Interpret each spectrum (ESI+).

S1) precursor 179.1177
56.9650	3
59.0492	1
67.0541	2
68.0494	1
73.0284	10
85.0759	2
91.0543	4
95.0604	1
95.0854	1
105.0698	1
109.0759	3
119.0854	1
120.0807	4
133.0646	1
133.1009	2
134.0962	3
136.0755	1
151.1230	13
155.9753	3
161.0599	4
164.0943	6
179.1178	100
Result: Best ion formula, uncertain: C10H15N2O+. Confidence 0.70. Elutes at 133 s.
Peaks: 179.1178 C10H15N2O+ precursor; 164.0943 C9H12N2O+•; 151.1230 C9H15N2+ (loss of CO); 136.0755 C8H10NO+ (loss of C2H5N); 134.0962 C9H12N+ (loss of CH3NO); 133.0646 C9H9O+ (loss of CH6N2); 120.0807 C8H10N+ (loss of C2H5NO); 119.0854 C9H11+ (loss of CH4N2O); 109.0759 C6H9N2+ (loss of C4H6O); 105.0698 C8H9+ (loss of C2H6N2O); 95.0854 C7H11+ (loss of C3H4N2O); 95.0604 C5H7N2+ (loss of C5H8O); 91.0543 C7H7+ (loss of C3H8N2O); 85.0759 C4H9N2+ (loss of C6H6O); 68.0494 C4H6N+; 67.0541 C5H7+; 59.0492 C3H7O+

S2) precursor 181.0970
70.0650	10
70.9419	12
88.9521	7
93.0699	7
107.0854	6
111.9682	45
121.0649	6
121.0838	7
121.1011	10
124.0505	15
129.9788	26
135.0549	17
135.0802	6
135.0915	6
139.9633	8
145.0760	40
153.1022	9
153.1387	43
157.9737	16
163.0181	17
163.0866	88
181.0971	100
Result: The ion is C9H13N2O2+. May be an in-source fragment. Elutes at 146 s.

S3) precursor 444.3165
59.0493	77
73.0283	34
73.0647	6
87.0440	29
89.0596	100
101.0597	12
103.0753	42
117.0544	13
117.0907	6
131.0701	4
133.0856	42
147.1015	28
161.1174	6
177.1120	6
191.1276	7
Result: Ion C20H46NO9+, likely [M+NH4]+ of C20H42O9; structure open. Confidence 0.89. Elutes at 170 s.
Peaks: 191.1276 C9H19O4+; 177.1120 C8H17O4+; 161.1174 C8H17O3+; 147.1015 C7H15O3+; 133.0856 C6H13O3+; 131.0701 C6H11O3+; 117.0907 C6H13O2+; 117.0544 C5H9O3+; 103.0753 C5H11O2+; 101.0597 C5H9O2+; 89.0596 C4H9O2+; 87.0440 C4H7O2+; 73.0647 C4H9O+; 73.0283 C3H5O2+; 59.0493 C3H7O+

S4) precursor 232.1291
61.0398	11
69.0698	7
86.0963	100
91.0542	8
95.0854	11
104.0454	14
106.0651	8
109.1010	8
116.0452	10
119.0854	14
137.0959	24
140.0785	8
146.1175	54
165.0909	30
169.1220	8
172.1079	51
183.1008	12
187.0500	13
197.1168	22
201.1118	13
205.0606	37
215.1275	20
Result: Best ion formula, uncertain: C9H18N3O4+. Confidence 0.55. Elutes at 173 s.
Peaks: 197.1168 C9H15N3O2+•; 183.1008 C8H13N3O2+•; 172.1079 C7H14N3O2+ (loss of C2H4O2); 146.1175 C7H16NO2+ (loss of C2H2N2O2); 116.0452 C3H6N3O2+; 109.1010 C8H13+; 106.0651 C7H8N+; 95.0854 C7H11+; 91.0542 C7H7+; 86.0963 C5H12N+; 69.0698 C5H9+

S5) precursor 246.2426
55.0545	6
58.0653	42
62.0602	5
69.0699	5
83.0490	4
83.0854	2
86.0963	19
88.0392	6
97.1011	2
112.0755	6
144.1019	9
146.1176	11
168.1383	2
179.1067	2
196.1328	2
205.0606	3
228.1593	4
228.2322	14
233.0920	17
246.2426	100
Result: Best ion formula, uncertain: C14H32NO2+. Confidence 0.85. Elutes at 176 s.
Peaks: 246.2426 C14H32NO2+ precursor; 228.2322 C14H30NO+ (loss of H2O); 146.1176 C7H16NO2+; 97.1011 C7H13+; 86.0963 C5H12N+; 83.0854 C6H11+; 83.0490 C5H7O+; 69.0699 C5H9+; 62.0602 C2H8NO+; 58.0653 C3H8N+; 55.0545 C4H7+

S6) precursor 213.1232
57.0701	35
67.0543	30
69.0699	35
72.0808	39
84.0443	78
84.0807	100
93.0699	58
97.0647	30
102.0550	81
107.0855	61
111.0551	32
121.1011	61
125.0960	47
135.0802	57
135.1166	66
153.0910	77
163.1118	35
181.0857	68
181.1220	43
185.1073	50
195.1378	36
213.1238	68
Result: Tentatively Butabarbital, CCC(C)C1(CC)C(=O)N=C(O)NC1=O (C10H16N2O3, [M+H]+). Confidence 0.56. Elutes at 176 s.
Peaks: 213.1238 C10H17N2O3+ precursor; 153.0910 C9H13O2+ (loss of CH4N2O); 135.0802 C9H11O+ (loss of CH6N2O2); 125.0960 C8H13O+ (loss of C2H4N2O2); 111.0551 C5H7N2O+; 107.0855 C8H11+; 102.0550 C4H8NO2+; 97.0647 C6H9O+; 93.0699 C7H9+; 84.0807 C5H10N+; 84.0443 C4H6NO+; 72.0808 C4H10N+; 69.0699 C5H9+; 67.0543 C5H7+; 57.0701 C4H9+
Structure candidates for C10H16N2O3 [M+H]+, most likely first: Butabarbital, CCC(C)C1(CC)C(=O)N=C(O)NC1=O (0.56); something else (0.44)

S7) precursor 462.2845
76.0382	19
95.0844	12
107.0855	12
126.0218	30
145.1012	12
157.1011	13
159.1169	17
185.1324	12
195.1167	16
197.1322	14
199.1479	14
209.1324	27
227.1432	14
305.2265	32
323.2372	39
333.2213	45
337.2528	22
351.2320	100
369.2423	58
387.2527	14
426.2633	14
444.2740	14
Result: Ion C26H40NO6+, likely [M+H]+ of C26H39NO6; structure open. Confidence 0.89. Elutes at 176 s.
Peaks: 444.2740 C26H38NO5+ (loss of H2O); 426.2633 C26H36NO4+ (loss of 2 H2O); 387.2527 C24H35O4+ (loss of C2H5NO2); 369.2423 C24H33O3+ (loss of C2H7NO3); 351.2320 C24H31O2+; 337.2528 C24H33O+; 333.2213 C24H29O+; 323.2372 C23H31O+; 305.2265 C23H29+; 227.1432 C16H19O+; 209.1324 C16H17+; 199.1479 C15H19+; 197.1322 C15H17+; 195.1167 C15H15+; 185.1324 C14H17+; 159.1169 C12H15+; 157.1011 C12H13+; 145.1012 C11H13+; 107.0855 C8H11+
Structure candidates for C26H39NO6 [M+H]+, most likely first: CC(CCC(=O)NCC(=O)O)C1CCC2C3C(=O)CC4CC(O)CCC4(C)C3CC(=O)C12C (in silico) (0.19); something else (0.81)

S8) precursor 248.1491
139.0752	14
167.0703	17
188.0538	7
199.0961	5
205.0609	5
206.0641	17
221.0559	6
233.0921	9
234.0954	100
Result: The ion is C11H22NO5+. Another ion of the same compound would help confirm this. Some main peaks are unassigned, so the spectrum may be mixed. Elutes at 178 s.

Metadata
Source given for the study: community of organisms
Instrument: Q Exactive Plus
Preparation in this study: Bacterial cultures extracted with ethyl acetate; Q Exactive Plus, electrospray positive mode.
Method: Q Exactive Plus, positive ESI
Material: bacterial culture extract from marine coral isolate
Extract: ethyl acetate
Study: 18 Bacterial Strains 03092020
MassIVE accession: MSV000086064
